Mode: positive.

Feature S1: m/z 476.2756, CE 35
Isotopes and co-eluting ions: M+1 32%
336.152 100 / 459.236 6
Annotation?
The ion is C23H43NO7P+. This scan alone may not settle the call. Some main peaks are unassigned, so the spectrum may be mixed. Eluted at 73.8 min.

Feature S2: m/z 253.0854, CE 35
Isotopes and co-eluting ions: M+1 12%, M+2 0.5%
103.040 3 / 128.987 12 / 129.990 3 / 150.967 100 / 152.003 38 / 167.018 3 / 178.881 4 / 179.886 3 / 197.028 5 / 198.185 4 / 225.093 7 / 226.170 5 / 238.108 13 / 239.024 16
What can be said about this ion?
The ion is C16H13O3+. This scan alone may not settle the call. Eluted at 73.8 min.

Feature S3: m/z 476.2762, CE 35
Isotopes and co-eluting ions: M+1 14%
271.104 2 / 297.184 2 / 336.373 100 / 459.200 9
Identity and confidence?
The ion is C23H43NO7P+. This scan alone may not settle the call. Some main peaks are unassigned, so the spectrum may be mixed. Eluted at 73.8 min.

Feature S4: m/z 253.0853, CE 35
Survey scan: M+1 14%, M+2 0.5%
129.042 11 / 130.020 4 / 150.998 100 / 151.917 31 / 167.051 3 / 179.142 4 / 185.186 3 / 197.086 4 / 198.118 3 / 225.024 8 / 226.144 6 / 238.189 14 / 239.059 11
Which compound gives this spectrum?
The ion is C16H13O3+. This scan alone may not settle the call. Eluted at 73.8 min.

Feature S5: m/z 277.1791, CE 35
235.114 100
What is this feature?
Ion formula probably C17H25O3+. This scan alone may not settle the call. Some main peaks are unassigned, so the spectrum may be mixed. Eluted at 74.0 min.

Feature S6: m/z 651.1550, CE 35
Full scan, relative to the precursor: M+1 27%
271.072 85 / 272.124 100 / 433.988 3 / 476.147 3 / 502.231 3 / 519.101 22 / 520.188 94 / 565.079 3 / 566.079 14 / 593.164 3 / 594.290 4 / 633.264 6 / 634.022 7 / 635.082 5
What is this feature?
The ion is C29H31O17+. This scan alone may not settle the call. Some main peaks are unassigned, so the spectrum may be mixed. Eluted at 74.0 min.

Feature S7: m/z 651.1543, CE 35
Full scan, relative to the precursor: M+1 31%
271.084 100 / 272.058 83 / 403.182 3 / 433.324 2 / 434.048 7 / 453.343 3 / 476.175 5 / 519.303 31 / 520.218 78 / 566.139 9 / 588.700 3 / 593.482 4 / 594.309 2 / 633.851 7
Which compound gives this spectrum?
The ion is C29H31O17+. This scan alone may not settle the call. Some main peaks are unassigned, so the spectrum may be mixed. Eluted at 74.0 min.

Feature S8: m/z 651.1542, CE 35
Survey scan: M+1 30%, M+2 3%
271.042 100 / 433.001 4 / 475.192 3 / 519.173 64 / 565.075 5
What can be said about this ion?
The ion is C29H31O17+. This scan alone may not settle the call. Eluted at 74.2 min.

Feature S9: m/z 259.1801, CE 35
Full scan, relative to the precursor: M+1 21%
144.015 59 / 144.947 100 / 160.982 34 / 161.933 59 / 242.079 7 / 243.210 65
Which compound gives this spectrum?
The ion is C16H23N2O+. This scan alone may not settle the call. Some main peaks are unassigned, so the spectrum may be mixed. Eluted at 74.2 min.

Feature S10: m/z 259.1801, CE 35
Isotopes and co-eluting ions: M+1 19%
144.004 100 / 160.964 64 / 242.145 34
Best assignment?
The ion is C16H23N2O+. This scan alone may not settle the call. Some main peaks are unassigned, so the spectrum may be mixed. Eluted at 74.2 min.

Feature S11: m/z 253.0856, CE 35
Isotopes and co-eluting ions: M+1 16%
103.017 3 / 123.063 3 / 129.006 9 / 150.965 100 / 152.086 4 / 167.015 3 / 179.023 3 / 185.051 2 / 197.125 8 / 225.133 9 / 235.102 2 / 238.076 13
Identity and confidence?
The ion is C16H13O3+. This scan alone may not settle the call. Some main peaks are unassigned, so the spectrum may be mixed. Eluted at 74.3 min.

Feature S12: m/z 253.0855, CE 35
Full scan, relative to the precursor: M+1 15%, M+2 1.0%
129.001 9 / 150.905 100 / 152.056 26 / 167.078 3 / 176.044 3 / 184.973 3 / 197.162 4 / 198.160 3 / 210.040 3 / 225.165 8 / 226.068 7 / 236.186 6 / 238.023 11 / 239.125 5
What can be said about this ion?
The ion is C16H13O3+. This scan alone may not settle the call. Eluted at 74.3 min.

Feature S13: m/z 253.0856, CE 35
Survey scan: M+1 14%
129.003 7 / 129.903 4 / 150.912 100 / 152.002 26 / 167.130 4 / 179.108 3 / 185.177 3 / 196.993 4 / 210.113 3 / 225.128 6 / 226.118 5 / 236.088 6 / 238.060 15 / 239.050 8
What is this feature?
The ion is C16H13O3+. This scan alone may not settle the call. Eluted at 74.4 min.

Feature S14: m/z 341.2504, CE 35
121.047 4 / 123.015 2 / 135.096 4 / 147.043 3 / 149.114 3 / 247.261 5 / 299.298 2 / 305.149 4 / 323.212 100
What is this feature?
Ion formula probably C20H37O2S+. This scan alone may not settle the call. Some main peaks are unassigned, so the spectrum may be mixed. Eluted at 74.4 min.

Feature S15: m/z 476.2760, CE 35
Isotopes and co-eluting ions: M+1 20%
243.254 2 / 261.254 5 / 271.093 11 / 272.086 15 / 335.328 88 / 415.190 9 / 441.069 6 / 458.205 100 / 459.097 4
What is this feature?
The ion is C23H43NO7P+. This scan alone may not settle the call. Some main peaks are unassigned, so the spectrum may be mixed. Eluted at 74.7 min.

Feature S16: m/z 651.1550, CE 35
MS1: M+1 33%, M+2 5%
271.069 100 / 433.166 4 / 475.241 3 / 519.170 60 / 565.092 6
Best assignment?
The ion is C29H31O17+. This scan alone may not settle the call. Some main peaks are unassigned, so the spectrum may be mixed. Eluted at 74.8 min.

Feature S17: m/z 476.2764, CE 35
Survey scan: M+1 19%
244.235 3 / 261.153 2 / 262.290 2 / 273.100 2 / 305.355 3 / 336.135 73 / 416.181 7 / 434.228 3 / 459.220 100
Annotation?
The ion is C23H43NO7P+. This scan alone may not settle the call. Some main peaks are unassigned, so the spectrum may be mixed. Eluted at 74.8 min.

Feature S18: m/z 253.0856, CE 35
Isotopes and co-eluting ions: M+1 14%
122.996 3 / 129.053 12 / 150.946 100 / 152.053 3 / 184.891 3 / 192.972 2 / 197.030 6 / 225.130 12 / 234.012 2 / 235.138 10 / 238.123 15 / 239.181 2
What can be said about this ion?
The ion is C16H13O3+. This scan alone may not settle the call. Some main peaks are unassigned, so the spectrum may be mixed. Eluted at 74.8 min.

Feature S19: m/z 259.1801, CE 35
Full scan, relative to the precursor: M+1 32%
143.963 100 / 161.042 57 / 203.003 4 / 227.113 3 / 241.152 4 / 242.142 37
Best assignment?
The ion is C16H23N2O+. This scan alone may not settle the call. Some main peaks are unassigned, so the spectrum may be mixed. Eluted at 74.9 min.

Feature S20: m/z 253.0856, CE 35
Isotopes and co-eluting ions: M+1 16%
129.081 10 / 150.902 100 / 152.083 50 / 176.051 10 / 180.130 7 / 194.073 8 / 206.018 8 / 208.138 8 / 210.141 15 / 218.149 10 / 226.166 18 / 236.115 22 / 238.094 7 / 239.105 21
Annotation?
The ion is C16H13O3+. This scan alone may not settle the call. Eluted at 74.9 min.

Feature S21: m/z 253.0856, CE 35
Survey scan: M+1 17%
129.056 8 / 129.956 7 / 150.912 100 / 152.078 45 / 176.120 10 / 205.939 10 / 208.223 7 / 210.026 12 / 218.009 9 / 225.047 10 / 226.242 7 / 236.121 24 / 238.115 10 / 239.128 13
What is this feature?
The ion is C16H13O3+. This scan alone may not settle the call. Eluted at 74.9 min.

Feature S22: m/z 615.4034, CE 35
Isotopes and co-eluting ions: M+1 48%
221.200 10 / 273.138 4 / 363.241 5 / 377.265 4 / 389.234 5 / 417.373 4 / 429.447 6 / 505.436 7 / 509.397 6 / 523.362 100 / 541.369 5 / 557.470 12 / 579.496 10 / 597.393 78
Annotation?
Losses from the precursor: H2O to 597.393. Tentative formulas, best first: C32H59N2O7S+ 0.72. If right, neutral C32H58N2O7S, [M+H]+. Assuming C32H59N2O7S+: peaks explained: 597.393 C32H57N2O6S+, 541.369 C29H53N2O5S+, 523.362 C30H51O7+, 505.436 C31H57N2O3+, 429.447 C31H57+, 417.373 C28H49O2+, 389.234 C20H37O5S+, 221.200 C14H25N2+. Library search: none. Eluted at 75.3 min.

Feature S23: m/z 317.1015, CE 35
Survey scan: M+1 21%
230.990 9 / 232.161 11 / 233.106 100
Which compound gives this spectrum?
The ion is C17H17O6+. This scan alone may not settle the call. Some main peaks are unassigned, so the spectrum may be mixed. Eluted at 75.3 min.

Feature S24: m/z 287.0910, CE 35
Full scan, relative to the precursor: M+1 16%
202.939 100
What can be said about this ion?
The ion is C16H15O5+. This scan alone may not settle the call. Some main peaks are unassigned, so the spectrum may be mixed. Eluted at 75.3 min.

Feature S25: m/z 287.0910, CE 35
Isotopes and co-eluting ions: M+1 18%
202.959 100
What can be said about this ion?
The ion is C16H15O5+. This scan alone may not settle the call. Some main peaks are unassigned, so the spectrum may be mixed. Eluted at 75.3 min.

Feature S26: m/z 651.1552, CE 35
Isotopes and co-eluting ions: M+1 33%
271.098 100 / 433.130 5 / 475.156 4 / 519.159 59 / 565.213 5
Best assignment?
The ion is C29H31O17+. This scan alone may not settle the call. Eluted at 75.3 min.

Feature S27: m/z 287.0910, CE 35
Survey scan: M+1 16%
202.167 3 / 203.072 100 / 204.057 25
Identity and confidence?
Ion formula probably C16H15O5+. Eluted at 75.4 min.

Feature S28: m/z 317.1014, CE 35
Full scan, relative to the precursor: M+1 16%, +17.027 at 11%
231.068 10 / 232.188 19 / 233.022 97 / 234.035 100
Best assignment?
The ion is C17H17O6+. This scan alone may not settle the call. Some main peaks are unassigned, so the spectrum may be mixed. Eluted at 75.4 min.

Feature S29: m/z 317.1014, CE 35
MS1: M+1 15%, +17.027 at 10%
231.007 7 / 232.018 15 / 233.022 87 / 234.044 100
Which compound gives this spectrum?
The ion is C17H17O6+. This scan alone may not settle the call. Some main peaks are unassigned, so the spectrum may be mixed. Eluted at 75.5 min.

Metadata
Listed for the study as a whole: Petroselinum crispum, blank sample
Acquired on: LTQ-FT (Thermo Fisher Scientific)
Sample metadata: treatment: greenhouse grown, 34S labeled; cultivar: Paramount; organism: Petroselinum crispum; tissue: shoot
Study: LC-MS analysis of parsley
